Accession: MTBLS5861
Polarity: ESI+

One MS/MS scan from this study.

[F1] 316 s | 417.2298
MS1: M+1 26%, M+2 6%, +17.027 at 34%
strong (>30%): 135.081 [C9H11O+] 299.130 [C18H19O4+]
medium (5-30%): 107.049 [C7H7O+] 133.103 136.083 171.117 [C13H15+] 196.089 [C14H12O+•] 256.964 300.134
weak (<5%): 89.059 121.028 197.093 199.149 319.199
Result: Best ion formula, uncertain: C24H33O6+.
Candidates for C24H32O6 [M+H]+, with the chance of each: CC(=O)OC1(C(=O)CO)CCC2C3CC(C)C4=CC(=O)C=CC4(C)C3C(O)CC21C, p=0.06; Methylprednisolone acetate, CC(=O)OCC(=O)C1(O)CCC2C3CC(C)C4=CC(=O)C=CC4(C)C3C(O)CC21C, p=0.04; CC1CC2C(CCC3(C)C(C(=O)COC(=O)C(O)O)CCC23)C2(C)C=CC(=O)C=C12, p=0.03; none of these, p=0.87
